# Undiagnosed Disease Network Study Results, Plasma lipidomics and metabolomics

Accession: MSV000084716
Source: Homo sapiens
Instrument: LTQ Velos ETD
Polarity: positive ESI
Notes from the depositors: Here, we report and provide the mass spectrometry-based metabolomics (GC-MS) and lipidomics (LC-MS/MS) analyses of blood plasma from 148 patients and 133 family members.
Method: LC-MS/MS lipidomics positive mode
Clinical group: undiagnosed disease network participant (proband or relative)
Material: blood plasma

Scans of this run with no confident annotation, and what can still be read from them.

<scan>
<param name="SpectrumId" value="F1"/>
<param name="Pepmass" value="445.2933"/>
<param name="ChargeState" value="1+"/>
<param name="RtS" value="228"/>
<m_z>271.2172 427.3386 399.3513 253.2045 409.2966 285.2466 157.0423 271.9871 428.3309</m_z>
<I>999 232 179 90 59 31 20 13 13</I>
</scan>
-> The ion is C27H41O5+. This scan alone may not settle the call. Some main peaks are unassigned, so the spectrum may be mixed.

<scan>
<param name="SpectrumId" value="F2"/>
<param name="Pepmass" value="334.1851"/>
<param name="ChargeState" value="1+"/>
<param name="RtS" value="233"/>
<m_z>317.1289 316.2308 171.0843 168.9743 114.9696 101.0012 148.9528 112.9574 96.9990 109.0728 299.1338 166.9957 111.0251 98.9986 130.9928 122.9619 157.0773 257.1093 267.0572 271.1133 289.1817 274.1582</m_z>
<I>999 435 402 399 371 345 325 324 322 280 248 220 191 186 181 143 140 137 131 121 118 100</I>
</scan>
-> The ion is C15H28NO7+. This scan alone may not settle the call. Some main peaks are unassigned, so the spectrum may be mixed.

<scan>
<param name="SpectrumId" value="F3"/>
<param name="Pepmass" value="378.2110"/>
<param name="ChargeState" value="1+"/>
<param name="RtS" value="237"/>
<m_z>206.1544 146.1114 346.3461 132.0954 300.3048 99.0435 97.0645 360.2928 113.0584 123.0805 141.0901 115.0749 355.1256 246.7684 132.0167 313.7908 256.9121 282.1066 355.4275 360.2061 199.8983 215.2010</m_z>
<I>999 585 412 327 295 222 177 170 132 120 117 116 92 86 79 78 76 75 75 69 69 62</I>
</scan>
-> Best ion formula, uncertain: C17H32NO8+. This scan alone may not settle the call.

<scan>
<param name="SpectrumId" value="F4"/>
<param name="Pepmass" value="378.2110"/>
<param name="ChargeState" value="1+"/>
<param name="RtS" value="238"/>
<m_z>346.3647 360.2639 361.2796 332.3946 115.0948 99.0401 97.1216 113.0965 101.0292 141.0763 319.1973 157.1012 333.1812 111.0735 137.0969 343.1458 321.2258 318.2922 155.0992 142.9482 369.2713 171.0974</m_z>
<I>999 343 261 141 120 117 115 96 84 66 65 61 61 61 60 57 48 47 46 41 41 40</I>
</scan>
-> Best ion formula, uncertain: C17H32NO8+. This scan alone may not settle the call. Some main peaks are unassigned, so the spectrum may be mixed.

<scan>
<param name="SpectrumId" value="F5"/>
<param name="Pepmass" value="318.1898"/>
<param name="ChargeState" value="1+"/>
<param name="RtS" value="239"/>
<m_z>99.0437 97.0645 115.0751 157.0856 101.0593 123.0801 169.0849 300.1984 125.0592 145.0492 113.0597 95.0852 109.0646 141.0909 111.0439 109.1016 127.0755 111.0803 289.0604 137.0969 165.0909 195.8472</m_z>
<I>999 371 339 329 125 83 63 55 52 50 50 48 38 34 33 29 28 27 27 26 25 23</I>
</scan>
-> C15H28NO6+; most likely C15H24O6 as [M+NH4]+. No structure assigned.
Peaks:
169.0849: C9H13O3+
157.0856: C8H13O3+
145.0492: C6H9O4+
125.0592: C7H9O2+
123.0801: C8H11O+
115.0751: C6H11O2+
113.0597: C6H9O2+
101.0593: C5H9O2+
99.0437: C5H7O2+
97.0645: C6H9O+
95.0852: C7H11+
Structure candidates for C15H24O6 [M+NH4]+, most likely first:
CC=COC1C(C2COC(C)(C)O2)OC2OC(C)(C)OC21 0.11
none of these 0.89

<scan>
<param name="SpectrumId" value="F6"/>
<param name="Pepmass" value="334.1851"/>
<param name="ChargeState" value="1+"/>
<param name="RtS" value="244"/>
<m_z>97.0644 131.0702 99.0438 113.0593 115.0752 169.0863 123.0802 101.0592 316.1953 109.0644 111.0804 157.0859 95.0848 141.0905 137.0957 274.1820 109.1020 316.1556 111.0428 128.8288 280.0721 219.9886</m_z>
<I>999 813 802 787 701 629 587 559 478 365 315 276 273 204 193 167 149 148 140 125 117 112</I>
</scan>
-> C15H28NO7+; most likely C15H24O7 as [M+NH4]+. No structure assigned. This scan alone may not settle the call.
Peaks:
169.0863: C9H13O3+
157.0859: C8H13O3+
141.0905: C8H13O2+
137.0957: C9H13O+
131.0702: C6H11O3+
123.0802: C8H11O+
115.0752: C6H11O2+
113.0593: C6H9O2+
111.0804: C7H11O+
109.1020: C8H13+
109.0644: C7H9O+
101.0592: C5H9O2+
99.0438: C5H7O2+
97.0644: C6H9O+
95.0848: C7H11+

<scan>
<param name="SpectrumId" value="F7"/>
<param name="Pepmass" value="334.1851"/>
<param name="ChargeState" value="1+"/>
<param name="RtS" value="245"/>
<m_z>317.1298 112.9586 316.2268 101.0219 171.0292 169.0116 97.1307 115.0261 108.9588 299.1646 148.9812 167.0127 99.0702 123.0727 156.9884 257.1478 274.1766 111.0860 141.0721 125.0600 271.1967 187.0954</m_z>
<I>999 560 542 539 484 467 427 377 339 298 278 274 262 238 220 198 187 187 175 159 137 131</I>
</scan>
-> The ion is C15H28NO7+. This scan alone may not settle the call. Some main peaks are unassigned, so the spectrum may be mixed.

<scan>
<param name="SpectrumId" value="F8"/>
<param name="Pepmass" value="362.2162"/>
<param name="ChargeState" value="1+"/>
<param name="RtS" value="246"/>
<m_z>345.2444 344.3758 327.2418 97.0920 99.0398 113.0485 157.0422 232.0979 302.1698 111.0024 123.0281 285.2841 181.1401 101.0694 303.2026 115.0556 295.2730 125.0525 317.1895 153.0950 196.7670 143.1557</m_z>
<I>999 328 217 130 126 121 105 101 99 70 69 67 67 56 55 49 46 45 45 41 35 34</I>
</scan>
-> The ion is C17H32NO7+. This scan alone may not settle the call. Some main peaks are unassigned, so the spectrum may be mixed.

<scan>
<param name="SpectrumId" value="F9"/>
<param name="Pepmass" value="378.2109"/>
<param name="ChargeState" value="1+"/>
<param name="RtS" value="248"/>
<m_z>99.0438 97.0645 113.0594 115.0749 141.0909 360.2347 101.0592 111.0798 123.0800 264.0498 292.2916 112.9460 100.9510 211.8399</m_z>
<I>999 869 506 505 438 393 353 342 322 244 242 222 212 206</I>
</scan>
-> Best ion formula, uncertain: C17H32NO8+. This scan alone may not settle the call.
Peaks:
141.0909: C8H13O2+
123.0800: C8H11O+
115.0749: C6H11O2+
113.0594: C6H9O2+
111.0798: C7H11O+
101.0592: C5H9O2+
99.0438: C5H7O2+
97.0645: C6H9O+

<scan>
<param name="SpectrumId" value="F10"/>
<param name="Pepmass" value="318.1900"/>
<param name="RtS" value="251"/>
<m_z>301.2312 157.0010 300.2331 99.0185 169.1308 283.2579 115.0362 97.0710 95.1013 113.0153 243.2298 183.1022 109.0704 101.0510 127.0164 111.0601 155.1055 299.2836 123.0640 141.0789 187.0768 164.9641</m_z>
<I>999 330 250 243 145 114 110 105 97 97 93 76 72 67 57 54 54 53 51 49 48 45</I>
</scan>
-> The ion is C15H28NO6+. This scan alone may not settle the call. Some main peaks are unassigned, so the spectrum may be mixed.

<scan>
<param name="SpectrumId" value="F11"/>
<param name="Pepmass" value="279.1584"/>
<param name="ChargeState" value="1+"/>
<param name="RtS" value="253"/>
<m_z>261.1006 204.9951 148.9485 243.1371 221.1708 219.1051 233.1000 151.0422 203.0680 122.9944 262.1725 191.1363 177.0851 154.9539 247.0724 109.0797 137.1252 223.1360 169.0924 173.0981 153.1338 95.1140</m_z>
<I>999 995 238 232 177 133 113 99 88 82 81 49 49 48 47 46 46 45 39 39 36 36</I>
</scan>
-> The ion is C16H23O4+. This scan alone may not settle the call. Some main peaks are unassigned, so the spectrum may be mixed.

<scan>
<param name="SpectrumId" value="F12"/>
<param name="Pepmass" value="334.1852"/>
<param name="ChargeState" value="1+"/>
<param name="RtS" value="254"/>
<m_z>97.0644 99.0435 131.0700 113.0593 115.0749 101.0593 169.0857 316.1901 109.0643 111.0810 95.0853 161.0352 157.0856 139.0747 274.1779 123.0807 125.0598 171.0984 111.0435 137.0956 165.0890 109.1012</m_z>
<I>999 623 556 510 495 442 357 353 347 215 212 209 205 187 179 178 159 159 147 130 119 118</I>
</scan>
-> C15H28NO7+; most likely C15H24O7 as [M+NH4]+. No structure assigned. This scan alone may not settle the call.
Peaks:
169.0857: C9H13O3+
157.0856: C8H13O3+
139.0747: C8H11O2+
137.0956: C9H13O+
131.0700: C6H11O3+
125.0598: C7H9O2+
123.0807: C8H11O+
115.0749: C6H11O2+
113.0593: C6H9O2+
111.0810: C7H11O+
111.0435: C6H7O2+
109.1012: C8H13+
109.0643: C7H9O+
101.0593: C5H9O2+
99.0435: C5H7O2+
97.0644: C6H9O+
95.0853: C7H11+

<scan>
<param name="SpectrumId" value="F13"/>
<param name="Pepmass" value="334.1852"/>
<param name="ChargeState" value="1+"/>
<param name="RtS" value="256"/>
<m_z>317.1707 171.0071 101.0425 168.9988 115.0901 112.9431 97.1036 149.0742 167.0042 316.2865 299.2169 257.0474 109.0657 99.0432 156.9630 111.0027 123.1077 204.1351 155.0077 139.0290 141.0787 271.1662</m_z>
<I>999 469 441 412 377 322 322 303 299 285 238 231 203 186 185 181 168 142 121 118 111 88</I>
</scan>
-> The ion is C15H28NO7+. This scan alone may not settle the call. Some main peaks are unassigned, so the spectrum may be mixed.

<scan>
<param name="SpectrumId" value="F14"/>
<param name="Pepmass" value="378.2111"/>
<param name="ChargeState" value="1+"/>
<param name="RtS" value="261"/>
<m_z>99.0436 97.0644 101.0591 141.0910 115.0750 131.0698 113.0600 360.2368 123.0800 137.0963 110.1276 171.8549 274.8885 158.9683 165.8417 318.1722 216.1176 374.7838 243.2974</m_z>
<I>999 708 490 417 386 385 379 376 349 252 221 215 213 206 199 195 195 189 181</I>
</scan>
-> Best ion formula, uncertain: C17H32NO8+. This scan alone may not settle the call.
Peaks:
141.0910: C8H13O2+
137.0963: C9H13O+
131.0698: C6H11O3+
123.0800: C8H11O+
115.0750: C6H11O2+
113.0600: C6H9O2+
101.0591: C5H9O2+
99.0436: C5H7O2+
97.0644: C6H9O+

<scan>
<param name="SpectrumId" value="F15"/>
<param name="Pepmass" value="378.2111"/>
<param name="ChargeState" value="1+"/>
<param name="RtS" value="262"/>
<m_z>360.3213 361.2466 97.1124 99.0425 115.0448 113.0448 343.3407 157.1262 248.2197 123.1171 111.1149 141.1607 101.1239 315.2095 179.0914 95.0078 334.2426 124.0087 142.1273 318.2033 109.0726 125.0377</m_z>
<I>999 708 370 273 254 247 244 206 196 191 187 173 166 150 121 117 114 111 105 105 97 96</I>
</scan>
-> Best ion formula, uncertain: C17H32NO8+. This scan alone may not settle the call. Some main peaks are unassigned, so the spectrum may be mixed.
